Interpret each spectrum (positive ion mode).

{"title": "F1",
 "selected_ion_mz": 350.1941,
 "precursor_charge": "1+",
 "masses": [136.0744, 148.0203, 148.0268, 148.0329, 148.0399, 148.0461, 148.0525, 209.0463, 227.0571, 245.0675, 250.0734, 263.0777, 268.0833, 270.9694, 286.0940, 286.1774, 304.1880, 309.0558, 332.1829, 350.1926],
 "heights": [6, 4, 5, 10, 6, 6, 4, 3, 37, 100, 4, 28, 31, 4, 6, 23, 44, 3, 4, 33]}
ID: Neutral losses: CH2O2 to 304.1880, CH2O2 + H2O to 286.1774. By mass alone: 136.0744 C8H10NO+. Eluted at 269 s.

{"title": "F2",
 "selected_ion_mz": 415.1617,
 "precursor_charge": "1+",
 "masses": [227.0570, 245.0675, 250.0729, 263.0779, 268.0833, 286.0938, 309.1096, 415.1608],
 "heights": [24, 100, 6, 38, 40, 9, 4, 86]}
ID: Not annotated. Eluted at 270 s.

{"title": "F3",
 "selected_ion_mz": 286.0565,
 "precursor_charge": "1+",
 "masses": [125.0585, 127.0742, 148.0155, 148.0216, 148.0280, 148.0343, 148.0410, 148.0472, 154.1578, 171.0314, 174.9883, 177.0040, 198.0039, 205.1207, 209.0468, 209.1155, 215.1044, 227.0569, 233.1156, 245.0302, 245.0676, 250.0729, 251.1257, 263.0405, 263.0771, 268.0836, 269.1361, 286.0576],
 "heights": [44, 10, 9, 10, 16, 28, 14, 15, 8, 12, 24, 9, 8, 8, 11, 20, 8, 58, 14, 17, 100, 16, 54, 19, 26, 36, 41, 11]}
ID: By mass alone: 127.0742 C7H11O2+, 125.0585 C7H9O2+. Eluted at 271 s.

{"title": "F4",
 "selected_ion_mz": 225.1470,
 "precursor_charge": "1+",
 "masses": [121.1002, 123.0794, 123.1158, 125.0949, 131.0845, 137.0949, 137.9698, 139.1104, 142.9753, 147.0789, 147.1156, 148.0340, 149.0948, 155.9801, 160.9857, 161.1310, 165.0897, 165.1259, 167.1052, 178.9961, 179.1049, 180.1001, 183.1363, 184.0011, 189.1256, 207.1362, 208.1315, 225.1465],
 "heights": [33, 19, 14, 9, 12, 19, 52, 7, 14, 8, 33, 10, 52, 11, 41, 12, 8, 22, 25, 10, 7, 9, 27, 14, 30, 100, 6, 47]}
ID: Likely formula C13H20O3 ([M+H]+, ion C13H21O3+). Eluted at 272 s.
Peak assignments: m/z 121.1002 C9H13+; m/z 123.0794 C8H11O+; m/z 123.1158 C9H15+; m/z 125.0949 C8H13O+; m/z 131.0845 C10H11+ (loss of C3H10O3); m/z 137.0949 C9H13O+ (loss of C4H8O2); m/z 139.1104 C9H15O+ (loss of C4H6O2); m/z 147.0789 C10H11O+ (loss of C3H10O2); m/z 147.1156 C11H15+ (loss of C2H6O3); m/z 149.0948 C10H13O+ (loss of C3H8O2); m/z 161.1310 C12H17+ (loss of CH2O2 + H2O); m/z 165.0897 C10H13O2+ (loss of C3H8O); m/z 165.1259 C11H17O+ (loss of C2H4O2); m/z 167.1052 C10H15O2+ (loss of C3H6O); m/z 179.1049 C11H15O2+ (loss of C2H6O); m/z 183.1363 C11H19O2+ (loss of C2H2O); m/z 189.1256 C13H17O+ (loss of 2 H2O); m/z 207.1362 C13H19O2+ (loss of H2O); m/z 225.1465 C13H21O3+ precursor
Structure candidates for C13H20O3 [M+H]+, most likely first: CC(=O)C=CC12OC1(C)CC(O)CC2(C)C 0.14; 3,4-Dihydroxy-beta-ionone, CC(=O)C=CC1=C(C)C(O)C(O)CC1(C)C 0.07; Annuionone A, CC(=O)CCC1C2(C)COC1(C)CC(=O)C2 0.06; something else 0.73

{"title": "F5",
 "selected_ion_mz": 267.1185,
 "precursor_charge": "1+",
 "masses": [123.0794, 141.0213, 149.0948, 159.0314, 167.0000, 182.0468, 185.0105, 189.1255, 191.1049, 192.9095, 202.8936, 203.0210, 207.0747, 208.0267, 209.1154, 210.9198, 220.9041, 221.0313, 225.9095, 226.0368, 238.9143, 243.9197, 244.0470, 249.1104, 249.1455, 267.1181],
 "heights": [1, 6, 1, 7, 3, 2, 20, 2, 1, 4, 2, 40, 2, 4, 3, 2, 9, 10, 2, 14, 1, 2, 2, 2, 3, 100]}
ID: Best ion formula, uncertain: C12H20NaO5+. The call may need more than this one scan. Eluted at 275 s.

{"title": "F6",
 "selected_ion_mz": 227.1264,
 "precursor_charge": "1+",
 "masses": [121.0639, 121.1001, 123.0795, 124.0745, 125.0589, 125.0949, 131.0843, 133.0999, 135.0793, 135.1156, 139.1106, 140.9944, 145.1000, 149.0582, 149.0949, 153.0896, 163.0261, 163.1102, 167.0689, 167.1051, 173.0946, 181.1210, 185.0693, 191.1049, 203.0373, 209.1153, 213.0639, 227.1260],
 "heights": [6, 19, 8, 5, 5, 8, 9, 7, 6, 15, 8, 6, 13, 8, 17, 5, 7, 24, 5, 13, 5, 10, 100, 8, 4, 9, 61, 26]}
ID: Likely formula C12H18O4 ([M+H]+, ion C12H19O4+). Eluted at 276 s.

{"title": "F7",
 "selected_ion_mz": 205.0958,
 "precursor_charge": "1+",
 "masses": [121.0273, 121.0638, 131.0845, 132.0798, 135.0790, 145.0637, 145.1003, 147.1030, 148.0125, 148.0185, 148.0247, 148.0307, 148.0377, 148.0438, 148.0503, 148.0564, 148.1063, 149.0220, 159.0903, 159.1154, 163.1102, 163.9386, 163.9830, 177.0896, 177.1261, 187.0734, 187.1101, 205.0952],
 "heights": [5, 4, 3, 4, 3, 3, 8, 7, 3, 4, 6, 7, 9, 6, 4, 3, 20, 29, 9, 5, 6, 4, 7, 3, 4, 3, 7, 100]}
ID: Best ion formula, uncertain: C11H13N2O2+. Eluted at 278 s.

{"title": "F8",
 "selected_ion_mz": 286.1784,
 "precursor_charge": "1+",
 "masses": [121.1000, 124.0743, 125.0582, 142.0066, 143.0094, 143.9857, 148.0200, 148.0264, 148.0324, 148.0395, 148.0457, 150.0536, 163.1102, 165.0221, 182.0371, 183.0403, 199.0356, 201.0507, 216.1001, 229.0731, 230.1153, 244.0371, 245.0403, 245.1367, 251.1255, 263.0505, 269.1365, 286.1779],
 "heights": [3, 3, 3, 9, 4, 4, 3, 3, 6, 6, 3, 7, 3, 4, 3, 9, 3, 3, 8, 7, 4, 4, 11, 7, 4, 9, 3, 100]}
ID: Neutral losses: C4H8 to 230.1153. By mass alone: 163.1102 C11H15O+, 125.0582 C7H9O2+, 124.0743 C7H10NO+, 121.1000 C9H13+. Eluted at 279 s.

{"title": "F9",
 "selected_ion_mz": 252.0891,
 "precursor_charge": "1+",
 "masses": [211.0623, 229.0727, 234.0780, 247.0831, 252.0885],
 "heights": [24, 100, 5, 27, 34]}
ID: Reads as metal adduct ion. Eluted at 280 s.

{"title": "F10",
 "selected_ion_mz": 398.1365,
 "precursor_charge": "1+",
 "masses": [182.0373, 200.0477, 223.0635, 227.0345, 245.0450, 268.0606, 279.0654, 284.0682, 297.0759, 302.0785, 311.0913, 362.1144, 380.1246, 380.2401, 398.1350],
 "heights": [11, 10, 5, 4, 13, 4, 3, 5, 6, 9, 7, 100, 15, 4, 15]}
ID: Neutral losses: H2O to 380.1246, 2 H2O to 362.1144. Eluted at 281 s.

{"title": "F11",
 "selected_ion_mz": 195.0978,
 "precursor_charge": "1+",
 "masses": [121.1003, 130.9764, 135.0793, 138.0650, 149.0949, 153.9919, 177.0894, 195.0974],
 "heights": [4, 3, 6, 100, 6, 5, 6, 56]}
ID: By mass alone: 138.0650 C6H8N3O+. Eluted at 282 s.

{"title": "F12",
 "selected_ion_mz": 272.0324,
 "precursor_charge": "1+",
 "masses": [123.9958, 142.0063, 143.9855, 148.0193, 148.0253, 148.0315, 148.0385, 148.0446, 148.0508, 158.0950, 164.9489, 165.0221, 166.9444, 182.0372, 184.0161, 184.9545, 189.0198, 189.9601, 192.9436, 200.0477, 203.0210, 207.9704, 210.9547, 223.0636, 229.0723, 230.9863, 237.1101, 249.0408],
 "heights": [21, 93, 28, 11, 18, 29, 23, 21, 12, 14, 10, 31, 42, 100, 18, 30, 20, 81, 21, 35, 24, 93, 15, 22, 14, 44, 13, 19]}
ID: Likely iron adduct ion: FeC10H16O5+. Eluted at 282 s.

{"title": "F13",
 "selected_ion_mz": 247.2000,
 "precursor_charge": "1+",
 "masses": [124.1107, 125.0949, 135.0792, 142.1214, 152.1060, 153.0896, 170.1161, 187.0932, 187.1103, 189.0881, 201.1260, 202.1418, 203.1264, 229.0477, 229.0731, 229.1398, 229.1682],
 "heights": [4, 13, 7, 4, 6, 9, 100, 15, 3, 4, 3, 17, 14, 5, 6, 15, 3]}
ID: Formula candidates: C12H27N2O3+ (score 0.34, explains 46%). Neutral losses: C2H7N to 202.1418. Eluted at 285 s.

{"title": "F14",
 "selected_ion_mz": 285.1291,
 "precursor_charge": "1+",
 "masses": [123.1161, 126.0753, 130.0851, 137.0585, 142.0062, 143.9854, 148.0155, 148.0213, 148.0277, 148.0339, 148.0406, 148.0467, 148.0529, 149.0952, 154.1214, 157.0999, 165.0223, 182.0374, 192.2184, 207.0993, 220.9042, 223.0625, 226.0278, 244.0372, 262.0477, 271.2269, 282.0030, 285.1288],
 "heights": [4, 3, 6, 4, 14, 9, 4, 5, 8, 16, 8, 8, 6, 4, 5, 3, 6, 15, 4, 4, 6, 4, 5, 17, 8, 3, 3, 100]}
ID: By mass alone: 157.0999 C12H13+, 154.1214 C9H16NO+, 149.0952 C10H13O+, 130.0851 C6H12NO2+, 123.1161 C9H15+. Eluted at 287 s.

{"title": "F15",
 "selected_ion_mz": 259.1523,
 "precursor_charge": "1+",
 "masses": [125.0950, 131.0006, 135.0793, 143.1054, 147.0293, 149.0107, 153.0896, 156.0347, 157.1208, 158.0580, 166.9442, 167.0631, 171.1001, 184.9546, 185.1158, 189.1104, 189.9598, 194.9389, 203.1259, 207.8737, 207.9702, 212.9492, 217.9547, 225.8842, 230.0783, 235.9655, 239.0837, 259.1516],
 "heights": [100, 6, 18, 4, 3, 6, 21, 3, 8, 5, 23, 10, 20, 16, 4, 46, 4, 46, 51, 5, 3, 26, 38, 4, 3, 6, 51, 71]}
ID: Best ion formula, uncertain: C13H23O5+. Eluted at 288 s.
Peak assignments: m/z 125.0950 C8H13O+; m/z 135.0793 C9H11O+; m/z 153.0896 C9H13O2+; m/z 157.1208 C9H17O2+; m/z 171.1001 C9H15O3+ (loss of C4H8O2); m/z 185.1158 C10H17O3+ (loss of C3H6O2); m/z 189.1104 C9H17O4+ (loss of C4H6O); m/z 203.1259 C10H19O4+ (loss of C3H4O); m/z 259.1516 C13H23O5+ precursor

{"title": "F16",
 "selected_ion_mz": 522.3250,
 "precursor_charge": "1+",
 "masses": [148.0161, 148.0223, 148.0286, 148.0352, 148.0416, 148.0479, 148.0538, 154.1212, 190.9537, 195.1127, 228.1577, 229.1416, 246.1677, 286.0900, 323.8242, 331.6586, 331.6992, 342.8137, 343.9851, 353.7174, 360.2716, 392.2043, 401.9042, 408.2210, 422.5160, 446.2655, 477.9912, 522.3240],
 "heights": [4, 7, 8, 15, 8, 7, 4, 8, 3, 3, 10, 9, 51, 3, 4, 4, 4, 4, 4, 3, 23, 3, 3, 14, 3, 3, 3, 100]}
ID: Neutral losses: C6H10O5 to 360.2716. By mass alone: 154.1212 C9H16NO+. Eluted at 288 s.

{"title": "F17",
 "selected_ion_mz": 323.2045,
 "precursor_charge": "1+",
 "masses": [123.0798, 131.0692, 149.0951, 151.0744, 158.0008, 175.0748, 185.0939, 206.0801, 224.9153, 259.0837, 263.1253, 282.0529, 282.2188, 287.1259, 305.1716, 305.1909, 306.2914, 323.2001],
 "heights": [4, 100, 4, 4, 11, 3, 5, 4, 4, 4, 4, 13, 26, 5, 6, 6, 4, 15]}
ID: Formula candidates: C15H31O7+ (score 0.71, explains 35%). Top candidate: [M+H]+ of C15H30O7. Assuming C15H31O7+: assigned ions: 151.0744 C9H11O2+, 131.0692 C6H11O3+. Eluted at 290 s.

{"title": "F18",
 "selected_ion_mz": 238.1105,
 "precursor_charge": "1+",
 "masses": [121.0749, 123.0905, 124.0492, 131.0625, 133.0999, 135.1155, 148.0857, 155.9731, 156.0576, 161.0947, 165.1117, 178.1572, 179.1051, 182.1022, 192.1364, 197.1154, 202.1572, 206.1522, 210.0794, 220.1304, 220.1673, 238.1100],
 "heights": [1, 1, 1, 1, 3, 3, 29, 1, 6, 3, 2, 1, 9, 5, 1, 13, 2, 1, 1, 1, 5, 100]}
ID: By mass alone: 165.1117 C8H13N4+, 148.0857 C8H10N3+, 135.1155 C10H15+, 133.0999 C10H13+. Eluted at 293 s.

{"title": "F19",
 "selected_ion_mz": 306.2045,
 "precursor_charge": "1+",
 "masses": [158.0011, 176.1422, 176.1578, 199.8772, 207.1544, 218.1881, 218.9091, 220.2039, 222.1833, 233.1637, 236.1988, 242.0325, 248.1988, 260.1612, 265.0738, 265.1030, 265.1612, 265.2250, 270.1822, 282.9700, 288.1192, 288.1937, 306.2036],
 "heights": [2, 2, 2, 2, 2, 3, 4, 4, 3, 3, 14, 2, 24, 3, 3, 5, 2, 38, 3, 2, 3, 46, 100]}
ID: Likely formula C18H27NO3 ([M+H]+, ion C18H28NO3+). Eluted at 294 s.
Peak assignments: m/z 176.1422 C12H18N+; m/z 218.1881 C15H24N+ (loss of C3H4O3); m/z 220.2039 C15H26N+ (loss of C3H2O3); m/z 222.1833 C14H24NO+ (loss of C4H4O2); m/z 236.1988 C15H26NO+ (loss of C3H2O2); m/z 248.1988 C16H26NO+ (loss of C2H2O2); m/z 270.1822 C18H24NO+ (loss of 2 H2O); m/z 288.1937 C18H26NO2+ (loss of H2O); m/z 306.2036 C18H28NO3+ precursor

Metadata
Listed for the study as a whole: Synechococcus, environmental samples
Instrument: Orbitrap Fusion
Preparation in this study: Solid-phase extraction (PPL) of marine DOM; LC-MS/MS in positive mode on an Orbitrap Fusion.
Run details: method: positive mode MS2, Orbitrap Fusion; material: algal extract
Data set: DOM Interlab-LCMS 2021 - lab20
